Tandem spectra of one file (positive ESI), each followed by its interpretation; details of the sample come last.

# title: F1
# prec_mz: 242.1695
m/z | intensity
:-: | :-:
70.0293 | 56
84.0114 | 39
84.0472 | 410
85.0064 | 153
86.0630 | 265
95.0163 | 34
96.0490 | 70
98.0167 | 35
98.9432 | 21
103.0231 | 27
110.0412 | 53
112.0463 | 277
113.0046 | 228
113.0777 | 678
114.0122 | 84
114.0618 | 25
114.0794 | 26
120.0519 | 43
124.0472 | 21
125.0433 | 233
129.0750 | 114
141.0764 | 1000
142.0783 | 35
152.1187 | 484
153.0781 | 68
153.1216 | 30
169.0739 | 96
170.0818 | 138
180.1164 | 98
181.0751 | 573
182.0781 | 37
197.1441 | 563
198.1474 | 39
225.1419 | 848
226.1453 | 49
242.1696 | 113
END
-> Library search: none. Formula: undetermined. Mass differences fit NH3 to 225.1419. Low-mass fragments fit 152.1187 C8H14N3+. RT = 0.5 min

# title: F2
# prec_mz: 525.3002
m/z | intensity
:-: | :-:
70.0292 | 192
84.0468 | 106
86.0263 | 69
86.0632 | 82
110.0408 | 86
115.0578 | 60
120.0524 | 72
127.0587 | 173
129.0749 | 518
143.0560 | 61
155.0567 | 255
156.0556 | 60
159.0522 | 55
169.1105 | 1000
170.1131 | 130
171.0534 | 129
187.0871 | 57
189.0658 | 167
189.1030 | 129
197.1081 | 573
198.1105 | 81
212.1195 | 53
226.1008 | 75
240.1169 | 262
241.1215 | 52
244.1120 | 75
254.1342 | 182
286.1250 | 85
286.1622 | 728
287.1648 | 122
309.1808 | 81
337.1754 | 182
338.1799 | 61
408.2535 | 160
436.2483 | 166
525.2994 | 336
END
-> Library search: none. Formula: undetermined. Low-mass fragments fit 156.0556 C9H6N3+, 70.0292 C3H4NO+. RT = 1.0 min

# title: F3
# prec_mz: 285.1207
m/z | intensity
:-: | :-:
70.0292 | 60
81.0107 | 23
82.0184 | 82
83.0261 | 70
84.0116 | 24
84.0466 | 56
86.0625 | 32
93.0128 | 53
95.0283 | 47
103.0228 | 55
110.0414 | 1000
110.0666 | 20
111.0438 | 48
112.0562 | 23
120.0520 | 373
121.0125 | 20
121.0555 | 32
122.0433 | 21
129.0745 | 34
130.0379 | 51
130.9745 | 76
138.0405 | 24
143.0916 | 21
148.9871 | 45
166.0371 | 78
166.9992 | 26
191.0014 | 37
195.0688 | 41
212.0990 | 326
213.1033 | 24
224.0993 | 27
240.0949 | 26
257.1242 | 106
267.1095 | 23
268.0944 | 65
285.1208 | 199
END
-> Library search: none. Formula: undetermined. Mass differences fit CO to 257.1242. Low-mass fragments fit 70.0292 C3H4NO+. RT = 0.8 min

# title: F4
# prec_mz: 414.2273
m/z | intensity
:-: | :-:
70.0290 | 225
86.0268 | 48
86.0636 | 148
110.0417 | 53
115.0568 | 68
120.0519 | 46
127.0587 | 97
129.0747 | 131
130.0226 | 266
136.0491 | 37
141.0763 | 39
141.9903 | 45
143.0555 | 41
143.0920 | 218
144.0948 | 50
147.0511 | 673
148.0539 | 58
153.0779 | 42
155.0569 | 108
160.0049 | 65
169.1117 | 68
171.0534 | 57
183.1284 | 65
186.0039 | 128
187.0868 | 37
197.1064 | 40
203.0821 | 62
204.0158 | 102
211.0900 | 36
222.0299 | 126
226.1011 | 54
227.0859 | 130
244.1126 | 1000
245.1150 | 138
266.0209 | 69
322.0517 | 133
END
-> Reads as magnesium adduct ion (MgC18H36N3O4S+). Estimated probability 0.63. RT = 1.0 min

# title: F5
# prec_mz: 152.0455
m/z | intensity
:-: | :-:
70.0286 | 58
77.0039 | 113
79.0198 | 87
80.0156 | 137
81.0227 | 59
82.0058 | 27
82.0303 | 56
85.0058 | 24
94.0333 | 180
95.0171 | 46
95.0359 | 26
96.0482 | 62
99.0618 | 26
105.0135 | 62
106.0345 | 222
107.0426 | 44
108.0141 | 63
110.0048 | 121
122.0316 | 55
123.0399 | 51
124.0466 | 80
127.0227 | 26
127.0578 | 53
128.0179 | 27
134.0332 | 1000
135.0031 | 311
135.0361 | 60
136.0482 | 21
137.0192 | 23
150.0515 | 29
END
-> Best ion formula, uncertain: C6H6N3O2+. A better scan would help confirm this. Some main peaks are unassigned, so the spectrum may be mixed. RT = 0.3 min

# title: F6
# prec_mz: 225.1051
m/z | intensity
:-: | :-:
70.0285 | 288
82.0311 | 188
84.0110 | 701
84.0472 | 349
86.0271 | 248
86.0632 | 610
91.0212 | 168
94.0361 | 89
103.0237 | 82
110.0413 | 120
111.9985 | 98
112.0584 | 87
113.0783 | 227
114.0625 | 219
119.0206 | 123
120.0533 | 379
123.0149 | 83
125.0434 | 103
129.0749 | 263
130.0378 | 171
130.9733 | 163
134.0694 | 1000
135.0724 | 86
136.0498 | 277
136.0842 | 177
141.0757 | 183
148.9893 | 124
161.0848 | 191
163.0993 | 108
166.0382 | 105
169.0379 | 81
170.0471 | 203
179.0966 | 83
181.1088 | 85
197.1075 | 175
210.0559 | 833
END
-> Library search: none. Formula: undetermined. Low-mass fragments fit 70.0285 C3H4NO+. RT = 1.2 min

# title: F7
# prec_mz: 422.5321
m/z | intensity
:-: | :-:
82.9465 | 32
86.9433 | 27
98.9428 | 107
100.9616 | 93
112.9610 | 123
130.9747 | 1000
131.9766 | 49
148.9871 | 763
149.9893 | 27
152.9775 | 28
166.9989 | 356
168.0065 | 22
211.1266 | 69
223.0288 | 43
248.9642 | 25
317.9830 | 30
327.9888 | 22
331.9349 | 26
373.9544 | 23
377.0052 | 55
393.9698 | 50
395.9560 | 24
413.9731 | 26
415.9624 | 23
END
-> Likely inorganic or metal-containing ion. Estimated probability 0.80. RT = 0.0 min

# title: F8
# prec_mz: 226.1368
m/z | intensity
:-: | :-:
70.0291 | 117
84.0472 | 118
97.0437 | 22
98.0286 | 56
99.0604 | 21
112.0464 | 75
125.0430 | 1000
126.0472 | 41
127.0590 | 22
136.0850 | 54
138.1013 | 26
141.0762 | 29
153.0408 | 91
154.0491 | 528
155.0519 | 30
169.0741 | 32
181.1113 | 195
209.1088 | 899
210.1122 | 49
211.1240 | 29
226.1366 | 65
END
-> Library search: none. Formula: undetermined. Mass differences fit NH3 to 209.1088. RT = 0.3 min

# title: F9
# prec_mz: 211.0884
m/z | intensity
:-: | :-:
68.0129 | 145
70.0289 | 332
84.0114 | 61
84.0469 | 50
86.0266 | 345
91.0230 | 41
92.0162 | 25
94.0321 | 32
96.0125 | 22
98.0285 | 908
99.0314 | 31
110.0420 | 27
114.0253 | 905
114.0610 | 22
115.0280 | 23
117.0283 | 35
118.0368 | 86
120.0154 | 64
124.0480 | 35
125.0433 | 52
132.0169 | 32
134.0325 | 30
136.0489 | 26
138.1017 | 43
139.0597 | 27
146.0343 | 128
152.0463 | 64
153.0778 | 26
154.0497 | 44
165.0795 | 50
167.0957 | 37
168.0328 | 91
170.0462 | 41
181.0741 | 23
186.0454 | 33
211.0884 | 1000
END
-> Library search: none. Formula: undetermined. Low-mass fragments fit 70.0289 C3H4NO+, 68.0129 C3H2NO+. RT = 0.5 min

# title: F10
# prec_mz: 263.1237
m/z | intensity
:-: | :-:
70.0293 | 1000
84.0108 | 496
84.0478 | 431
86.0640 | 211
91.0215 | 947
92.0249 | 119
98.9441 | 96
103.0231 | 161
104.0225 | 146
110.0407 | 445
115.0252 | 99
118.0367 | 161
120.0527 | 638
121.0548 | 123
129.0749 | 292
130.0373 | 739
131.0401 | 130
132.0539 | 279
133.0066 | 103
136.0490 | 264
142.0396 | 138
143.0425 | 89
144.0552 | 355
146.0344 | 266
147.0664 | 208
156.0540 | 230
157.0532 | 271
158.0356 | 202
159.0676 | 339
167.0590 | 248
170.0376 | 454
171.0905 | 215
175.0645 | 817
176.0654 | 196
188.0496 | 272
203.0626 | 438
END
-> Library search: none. Formula: undetermined. Low-mass fragments fit 147.0664 C7H7N4+, 146.0344 C7H4N3O+, 144.0552 C8H6N3+, 70.0293 C3H4NO+. RT = 1.1 min

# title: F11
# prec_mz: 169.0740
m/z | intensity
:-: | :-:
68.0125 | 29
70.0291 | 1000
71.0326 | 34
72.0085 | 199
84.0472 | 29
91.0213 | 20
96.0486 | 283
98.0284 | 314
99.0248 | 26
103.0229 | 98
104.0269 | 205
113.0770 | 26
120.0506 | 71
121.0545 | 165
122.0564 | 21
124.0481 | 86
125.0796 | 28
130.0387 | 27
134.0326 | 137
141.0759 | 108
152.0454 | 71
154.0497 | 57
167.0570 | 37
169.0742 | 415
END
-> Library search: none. Formula: undetermined. Low-mass fragments fit 154.0497 C7H8NO3+, 72.0085 C2H2NO2+, 70.0291 C3H4NO+. RT = 0.6 min

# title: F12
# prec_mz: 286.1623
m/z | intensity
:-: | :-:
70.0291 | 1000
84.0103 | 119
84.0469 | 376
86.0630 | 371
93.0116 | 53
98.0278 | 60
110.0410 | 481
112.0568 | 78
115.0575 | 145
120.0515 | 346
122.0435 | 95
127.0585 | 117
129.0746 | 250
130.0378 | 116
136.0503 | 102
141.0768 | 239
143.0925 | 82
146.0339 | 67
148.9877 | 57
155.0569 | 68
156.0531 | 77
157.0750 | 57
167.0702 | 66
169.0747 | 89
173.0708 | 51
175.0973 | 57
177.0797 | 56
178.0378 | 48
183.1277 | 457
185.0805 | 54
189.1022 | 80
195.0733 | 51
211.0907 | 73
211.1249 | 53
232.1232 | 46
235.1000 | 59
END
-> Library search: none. Formula: undetermined. Low-mass fragments fit 143.0925 C5H11N4O+, 141.0768 C5H9N4O+, 70.0291 C3H4NO+. RT = 1.1 min

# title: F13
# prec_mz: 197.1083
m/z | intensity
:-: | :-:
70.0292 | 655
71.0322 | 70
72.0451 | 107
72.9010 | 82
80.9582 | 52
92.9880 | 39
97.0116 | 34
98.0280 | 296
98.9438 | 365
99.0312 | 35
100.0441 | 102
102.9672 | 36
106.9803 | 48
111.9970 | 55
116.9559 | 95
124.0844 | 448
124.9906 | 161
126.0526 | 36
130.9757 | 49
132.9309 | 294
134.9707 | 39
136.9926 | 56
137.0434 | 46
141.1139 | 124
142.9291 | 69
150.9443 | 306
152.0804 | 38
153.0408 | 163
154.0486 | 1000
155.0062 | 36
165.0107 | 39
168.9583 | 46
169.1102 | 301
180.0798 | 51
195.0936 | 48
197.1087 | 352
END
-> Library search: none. Formula: undetermined. RT = 0.1 min

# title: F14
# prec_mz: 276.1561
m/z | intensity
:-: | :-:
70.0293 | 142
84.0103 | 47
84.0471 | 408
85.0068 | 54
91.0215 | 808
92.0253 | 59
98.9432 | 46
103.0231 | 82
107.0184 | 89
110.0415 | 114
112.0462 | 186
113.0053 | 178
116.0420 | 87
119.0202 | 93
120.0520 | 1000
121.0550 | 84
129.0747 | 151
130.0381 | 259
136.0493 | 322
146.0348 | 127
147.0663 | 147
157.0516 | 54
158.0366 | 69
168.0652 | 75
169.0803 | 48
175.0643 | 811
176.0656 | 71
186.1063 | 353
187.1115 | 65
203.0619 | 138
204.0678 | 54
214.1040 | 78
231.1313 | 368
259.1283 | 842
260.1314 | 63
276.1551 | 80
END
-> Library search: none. Formula: undetermined. Mass differences fit NH3 to 259.1283. Low-mass fragments fit 168.0652 C8H10NO3+, 147.0663 C7H7N4+. RT = 0.6 min

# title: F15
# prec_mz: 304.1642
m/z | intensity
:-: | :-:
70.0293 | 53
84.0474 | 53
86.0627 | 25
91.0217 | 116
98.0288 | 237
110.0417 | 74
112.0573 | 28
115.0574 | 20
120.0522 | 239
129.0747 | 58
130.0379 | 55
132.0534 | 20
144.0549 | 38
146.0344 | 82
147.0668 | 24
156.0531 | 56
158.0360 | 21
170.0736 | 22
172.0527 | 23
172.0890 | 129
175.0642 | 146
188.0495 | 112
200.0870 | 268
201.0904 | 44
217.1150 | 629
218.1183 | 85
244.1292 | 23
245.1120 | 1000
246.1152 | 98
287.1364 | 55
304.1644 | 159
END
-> Reads as magnesium adduct ion (MgC14H29O3Cl+). Estimated probability 0.91. RT = 0.8 min

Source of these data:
Source: Staphylococcus sp.
MS platform: impact HD
Study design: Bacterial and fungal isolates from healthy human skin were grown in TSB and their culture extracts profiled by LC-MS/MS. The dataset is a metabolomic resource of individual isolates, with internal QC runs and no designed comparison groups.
Setting: human skin isolate
Medium: TSB
Material: culture extract of skin isolate
Extract: SPE HLB, 100% MeOH elution
Title: Human Skin Microbiome Isolates
Accession: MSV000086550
